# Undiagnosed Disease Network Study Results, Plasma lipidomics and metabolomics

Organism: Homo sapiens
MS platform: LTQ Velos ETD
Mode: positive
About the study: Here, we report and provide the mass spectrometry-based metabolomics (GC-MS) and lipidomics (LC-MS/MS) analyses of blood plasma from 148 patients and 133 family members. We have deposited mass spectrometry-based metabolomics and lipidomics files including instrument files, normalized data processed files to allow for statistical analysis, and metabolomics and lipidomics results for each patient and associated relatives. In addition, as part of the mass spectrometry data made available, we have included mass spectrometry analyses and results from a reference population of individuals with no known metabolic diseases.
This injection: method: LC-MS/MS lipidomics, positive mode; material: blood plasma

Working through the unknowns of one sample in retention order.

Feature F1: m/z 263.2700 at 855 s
strong (>30%): 132.138 [C7H18NO+]
medium (5-30%): 245.154 104.992
weak (<5%): 245.227 245.190 245.118 217.159 217.123 203.106 109.101
Best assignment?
Best ion formula, uncertain: C14H35N2O2+. (p = 0.74)

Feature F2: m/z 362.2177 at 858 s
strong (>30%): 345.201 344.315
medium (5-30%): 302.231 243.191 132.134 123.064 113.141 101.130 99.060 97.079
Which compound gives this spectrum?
Ion formula C17H32NO7+; adduct and structure open. A better scan would help confirm this.

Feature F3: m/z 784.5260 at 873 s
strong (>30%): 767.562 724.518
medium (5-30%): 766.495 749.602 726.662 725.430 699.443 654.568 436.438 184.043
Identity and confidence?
Best ion formula, uncertain: C46H75NO7P+. A better scan would help confirm this.

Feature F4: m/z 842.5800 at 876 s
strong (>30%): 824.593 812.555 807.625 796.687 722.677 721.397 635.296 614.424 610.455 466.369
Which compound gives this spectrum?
Best ion formula, uncertain: C50H76N5O6+. This ion alone may not settle the call. Much of the strong signal is not assigned to this ion.

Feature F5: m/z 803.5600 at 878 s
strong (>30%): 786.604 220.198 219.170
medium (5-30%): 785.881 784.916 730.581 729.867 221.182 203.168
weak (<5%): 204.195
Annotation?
Best ion formula, uncertain: C48H73N4O6+. What was isolated is the M+2 isotope of that ion.

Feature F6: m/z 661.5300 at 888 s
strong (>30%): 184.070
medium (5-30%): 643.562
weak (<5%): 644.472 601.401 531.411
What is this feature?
Best ion formula, uncertain: C36H74N2O6P+. This ion alone may not settle the call.

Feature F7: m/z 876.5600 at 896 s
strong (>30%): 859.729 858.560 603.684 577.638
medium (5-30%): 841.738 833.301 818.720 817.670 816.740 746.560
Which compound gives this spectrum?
Best ion formula, uncertain: C45H83NO13P+. A better scan would help confirm this.

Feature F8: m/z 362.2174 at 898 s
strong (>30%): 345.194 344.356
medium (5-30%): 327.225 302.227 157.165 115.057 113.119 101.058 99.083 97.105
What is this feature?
Ion formula C17H32NO7+; adduct and structure open. A better scan would help confirm this.

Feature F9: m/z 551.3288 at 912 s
strong (>30%): 439.204 [C26H32O4P+]
medium (5-30%): 495.267 [C30H40O4P+ (loss of C4H8)] 383.141 [C22H24O4P+]
weak (<5%): 327.079
Annotation?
[M+H]+ of C34H47O4P; best candidate, uncertain: bis(2,4-ditert-butylphenyl) phenyl phosphate, CC(C)(C)c1ccc(OP(=O)(Oc2ccccc2)Oc2ccc(C(C)(C)C)cc2C(C)(C)C)c(C(C)(C)C)c1. (p = 0.55).
Chance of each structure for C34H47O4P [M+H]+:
bis(2,4-ditert-butylphenyl) phenyl phosphate, CC(C)(C)c1ccc(OP(=O)(Oc2ccccc2)Oc2ccc(C(C)(C)C)cc2C(C)(C)C)c(C(C)(C)C)c1 (0.55)
not listed (0.45)

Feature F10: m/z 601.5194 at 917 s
strong (>30%): 601.521 [C39H69O4+ precursor] 95.085 [C7H11+]
medium (5-30%): 265.253 [C18H33O+] 263.237 [C18H31O+] 135.117 [C10H15+] 123.117 [C9H15+] 121.101 [C9H13+] 109.101 [C8H13+] 97.101 [C7H13+] 93.070 [C7H9+]
Identity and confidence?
Likely formula C39H70O5 ([M+H-H2O]+, ion C39H69O4+). (p = 0.84)

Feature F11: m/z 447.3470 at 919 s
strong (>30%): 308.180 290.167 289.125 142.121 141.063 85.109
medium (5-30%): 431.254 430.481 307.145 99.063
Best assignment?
Best ion formula, uncertain: C28H47O4+. A better scan would help confirm this. Much of the strong signal is not assigned to this ion.

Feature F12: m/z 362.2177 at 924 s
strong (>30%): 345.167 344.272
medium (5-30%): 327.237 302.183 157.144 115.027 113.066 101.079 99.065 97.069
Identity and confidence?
Ion formula C17H32NO7+; adduct and structure open. A better scan would help confirm this.

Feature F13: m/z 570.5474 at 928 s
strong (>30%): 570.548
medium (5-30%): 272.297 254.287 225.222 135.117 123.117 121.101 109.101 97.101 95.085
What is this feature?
Low-mass fragments fit 135.117 C10H15+, 123.117 C9H15+, 121.101 C9H13+, 109.101 C8H13+, 97.101 C7H13+, 95.085 C7H11+. No formula scored well. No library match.

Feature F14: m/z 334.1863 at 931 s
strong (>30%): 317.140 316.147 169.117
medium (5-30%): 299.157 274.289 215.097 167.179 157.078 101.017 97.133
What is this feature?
Best ion formula, uncertain: C15H28NO7+. A better scan would help confirm this.

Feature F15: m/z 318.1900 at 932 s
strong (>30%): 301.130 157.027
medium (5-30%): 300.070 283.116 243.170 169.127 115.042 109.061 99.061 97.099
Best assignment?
Ion formula C15H28NO6+; adduct and structure open. A better scan would help confirm this. Much of the strong signal is not assigned to this ion.

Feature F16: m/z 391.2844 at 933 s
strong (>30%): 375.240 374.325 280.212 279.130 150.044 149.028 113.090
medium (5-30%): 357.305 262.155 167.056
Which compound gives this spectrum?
Best ion formula, uncertain: C24H39O4+. Much of the strong signal is not assigned to this ion.

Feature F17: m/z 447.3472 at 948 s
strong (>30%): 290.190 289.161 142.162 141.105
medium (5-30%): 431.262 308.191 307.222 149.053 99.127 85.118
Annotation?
Best ion formula, uncertain: C28H47O4+. A better scan would help confirm this. Much of the strong signal is not assigned to this ion.

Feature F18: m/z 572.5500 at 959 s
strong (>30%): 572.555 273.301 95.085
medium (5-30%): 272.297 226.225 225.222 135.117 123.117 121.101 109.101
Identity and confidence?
Low-mass fragments fit 135.117 C10H15+, 123.117 C9H15+, 121.101 C9H13+, 109.101 C8H13+, 95.085 C7H11+. No formula scored well. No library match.

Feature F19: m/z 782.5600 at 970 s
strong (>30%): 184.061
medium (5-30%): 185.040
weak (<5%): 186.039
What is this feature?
Tentatively the lipid PC 36:5 (C44H78NO8P, [M+H]+). What was isolated is the M+2 isotope of that ion. (p = 0.52)

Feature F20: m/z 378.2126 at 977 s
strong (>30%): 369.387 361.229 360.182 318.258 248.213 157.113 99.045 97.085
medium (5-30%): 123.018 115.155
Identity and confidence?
Low-mass fragments fit 123.018 C5H3N2O2+. No formula scored well. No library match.

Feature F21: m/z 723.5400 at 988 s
strong (>30%): 664.469 [C36H68NNaO6P+ (loss of C3H9N)] 540.476
medium (5-30%): 723.543 [C39H77N2NaO6P+ precursor] 146.982 [C2H5NaO4P+]
weak (<5%): 518.495 500.483
Annotation?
Tentatively the lipid SM 34:2;O2 (C39H77N2O6P, [M+Na]+). (p = 0.55)

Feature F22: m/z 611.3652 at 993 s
strong (>30%): 499.241 [C32H36O3P+]
medium (5-30%): 555.304 [C36H44O3P+ (loss of C4H8)] 443.178 [C28H28O3P+]
weak (<5%): 611.367 [C40H52O3P+ precursor]
Best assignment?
Best ion formula, uncertain: C40H52O3P+. (p = 0.66).
Chance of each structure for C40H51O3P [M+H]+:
CC(C)(C)c1ccc(OP(Oc2ccc(-c3ccccc3)cc2)Oc2ccc(C(C)(C)C)cc2C(C)(C)C)c(C(C)(C)C)c1 (in silico) (0.10)
not listed (0.90)

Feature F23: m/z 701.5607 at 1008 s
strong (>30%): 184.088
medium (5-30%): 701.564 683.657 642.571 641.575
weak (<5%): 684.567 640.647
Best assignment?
Best ion formula, uncertain: C39H78N2O6P+. A better scan would help confirm this. (p = 0.71)

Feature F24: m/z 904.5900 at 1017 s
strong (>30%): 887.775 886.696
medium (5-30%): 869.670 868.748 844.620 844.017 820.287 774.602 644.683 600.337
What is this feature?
Best ion formula, uncertain: C47H87NO13P+.

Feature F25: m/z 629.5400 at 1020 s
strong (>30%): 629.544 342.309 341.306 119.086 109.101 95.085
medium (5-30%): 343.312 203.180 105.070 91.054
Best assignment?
Best ion formula, uncertain: C41H71O4+. What was isolated is the M+2 isotope of that ion. (p = 0.71)

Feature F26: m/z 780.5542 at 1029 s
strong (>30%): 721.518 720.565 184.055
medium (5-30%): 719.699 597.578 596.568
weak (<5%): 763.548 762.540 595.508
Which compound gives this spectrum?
Best ion formula, uncertain: C44H79NO8P+.

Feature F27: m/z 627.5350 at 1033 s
strong (>30%): 341.306 [C21H41O3+] 95.085 [C7H11+]
medium (5-30%): 627.535 [C41H71O4+ precursor] 203.180 [C15H23+] 133.101 [C10H13+] 119.086 [C9H11+] 109.101 [C8H13+] 105.070 [C8H9+] 93.070 [C7H9+] 91.054 [C7H7+]
What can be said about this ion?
Best ion formula, uncertain: C41H71O4+.

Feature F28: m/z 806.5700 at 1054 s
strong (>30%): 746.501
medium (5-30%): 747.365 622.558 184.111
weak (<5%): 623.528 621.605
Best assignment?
Best ion formula, uncertain: C46H81NO8P+. A better scan would help confirm this. Much of the strong signal is not assigned to this ion.

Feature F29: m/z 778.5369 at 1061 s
strong (>30%): 595.471 573.488 146.982 [C2H5NaO4P+]
medium (5-30%): 778.536 [C42H78NNaO8P+ precursor] 719.463 [C39H69NaO8P+ (loss of C3H9N)] 463.222 [C23H37NaO6P+]
weak (<5%): 500.314 441.239 239.238 184.074
Which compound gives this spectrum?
Best ion formula, uncertain: C42H78NNaO8P+. (p = 0.51)

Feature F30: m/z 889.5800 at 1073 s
strong (>30%): 804.552 [C43H81O11P+•] 745.479 621.487 [C34H70O7P+]
medium (5-30%): 599.501 [C39H67O4+] 184.074 146.982
weak (<5%): 797.407 649.062 629.555 195.100
Which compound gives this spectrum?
Probably PI 38:3, C47H85O13P, as [M+H]+. A better scan would help confirm this. (p = 0.71)
